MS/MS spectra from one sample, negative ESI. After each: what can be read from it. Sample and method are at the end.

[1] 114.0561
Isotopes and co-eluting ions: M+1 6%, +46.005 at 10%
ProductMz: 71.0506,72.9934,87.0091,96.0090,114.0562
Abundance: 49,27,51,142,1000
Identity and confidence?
Tentative composition C5H8NO2-. Observed at 6.5 min. CE 40.

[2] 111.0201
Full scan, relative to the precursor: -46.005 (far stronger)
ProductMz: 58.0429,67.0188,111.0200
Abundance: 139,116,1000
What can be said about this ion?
Ion formula C4H3N2O2-; adduct and structure open. A better scan would help confirm this. Observed at 4.4 min. CE 40.

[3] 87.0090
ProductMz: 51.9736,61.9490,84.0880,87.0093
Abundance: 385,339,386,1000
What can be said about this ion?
Tentative composition C3H3O3-. Observed at 5.2 min. CE 40.

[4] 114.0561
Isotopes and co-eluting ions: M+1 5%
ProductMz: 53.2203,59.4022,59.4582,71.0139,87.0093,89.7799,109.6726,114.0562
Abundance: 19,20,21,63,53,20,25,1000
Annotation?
Ion formula C5H8NO2-; adduct and structure open. A better scan would help confirm this. Observed at 5.7 min. CE 40.

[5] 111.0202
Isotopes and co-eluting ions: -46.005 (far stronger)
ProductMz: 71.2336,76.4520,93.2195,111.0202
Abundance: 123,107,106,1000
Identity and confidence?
Tentative composition C4H3N2O2-. A better scan would help confirm this. Observed at 4.6 min. CE 40.

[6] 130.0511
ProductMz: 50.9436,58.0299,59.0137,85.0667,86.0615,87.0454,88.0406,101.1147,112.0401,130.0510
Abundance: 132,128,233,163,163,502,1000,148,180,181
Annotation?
Ion formula C5H8NO3-; adduct and structure open. Likely class: Carboxylic acids and derivatives. A better scan would help confirm this. Estimated probability 0.98. The spectrum may be mixed. Observed at 7.0 min. CE 40.
Peaks: 58.0299 = C2H4NO- | 59.0137 = C2H3O2- | 86.0615 = C4H8NO- | 87.0454 = C4H7O2- | 88.0406 = C3H6NO2- | 112.0401 = C5H6NO2- | 130.0510 = precursor

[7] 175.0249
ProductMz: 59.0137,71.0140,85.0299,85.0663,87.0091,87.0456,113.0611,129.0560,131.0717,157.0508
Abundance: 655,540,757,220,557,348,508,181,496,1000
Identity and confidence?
Ion formula C6H7O6-; adduct and structure open. Estimated probability 0.98. The spectrum may be mixed. Observed at 8.2 min. CE 40.
Peaks: 59.0137 = C2H3O2- | 71.0140 = C3H3O2- | 85.0299 = C4H5O2- | 87.0091 = C3H3O3- | 87.0456 = C4H7O2-

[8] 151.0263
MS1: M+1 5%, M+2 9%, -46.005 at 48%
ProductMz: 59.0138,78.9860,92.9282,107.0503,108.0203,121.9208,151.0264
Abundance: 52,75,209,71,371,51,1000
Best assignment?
Ion formula C5H3N4O2-; adduct and structure open. Observed at 7.2 min. CE 40.

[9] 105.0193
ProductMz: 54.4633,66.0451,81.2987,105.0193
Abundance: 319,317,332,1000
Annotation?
Ion formula C3H5O4-; adduct and structure open. A better scan would help confirm this. Observed at 4.4 min. CE 40.

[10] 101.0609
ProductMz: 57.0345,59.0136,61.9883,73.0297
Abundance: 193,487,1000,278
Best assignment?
Ion formula C5H9O2-; adduct and structure open. Some main peaks are unassigned, so the spectrum may be mixed. Observed at 4.5 min. CE 40.

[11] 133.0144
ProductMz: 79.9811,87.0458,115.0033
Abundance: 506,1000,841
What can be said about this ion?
Ion formula C4H5O5-; adduct and structure open. The spectrum may be mixed. Observed at 7.6 min. CE 40.

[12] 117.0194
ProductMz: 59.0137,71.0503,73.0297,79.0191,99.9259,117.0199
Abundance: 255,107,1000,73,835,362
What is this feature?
Ion formula C4H5O4-; adduct and structure open. A better scan would help confirm this. Estimated probability 0.98. The spectrum may be mixed. Observed at 5.3 min. CE 40.
Peaks: 59.0137 = C2H3O2- | 73.0297 = C3H5O2- | 117.0199 = precursor

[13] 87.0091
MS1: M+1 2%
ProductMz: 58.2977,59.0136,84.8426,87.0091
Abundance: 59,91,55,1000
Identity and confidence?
Tentative composition C3H3O3-. Possibly formed in the source. Observed at 6.0 min. CE 40.

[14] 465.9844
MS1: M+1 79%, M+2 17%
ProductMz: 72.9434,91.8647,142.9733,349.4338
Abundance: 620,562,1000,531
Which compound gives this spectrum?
Reads as inorganic or metal-containing ion. Estimated probability 0.65. Observed at 7.6 min. CE 40.

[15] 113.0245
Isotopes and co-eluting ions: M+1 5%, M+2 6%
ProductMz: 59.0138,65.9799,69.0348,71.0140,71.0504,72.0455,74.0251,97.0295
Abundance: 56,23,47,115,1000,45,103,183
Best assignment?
Likely formula C5H6O3 ([M-H]-, ion C5H5O3-). Some main peaks are unassigned, so the spectrum may be mixed. Observed at 8.4 min. CE 40.

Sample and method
Sample origin: Mus musculus
Instrument: Thermo Q Exactive Plus Orbitrap
Study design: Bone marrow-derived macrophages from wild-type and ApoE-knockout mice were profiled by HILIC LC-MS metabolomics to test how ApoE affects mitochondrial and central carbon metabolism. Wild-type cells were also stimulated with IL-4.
Sample: treatment: untreated; genotype: ApoE knockout; material: bone marrow-derived macrophages; chromatography: HILIC; XBridge Amide (100 x 4.6mm, 3.5um)
Dataset: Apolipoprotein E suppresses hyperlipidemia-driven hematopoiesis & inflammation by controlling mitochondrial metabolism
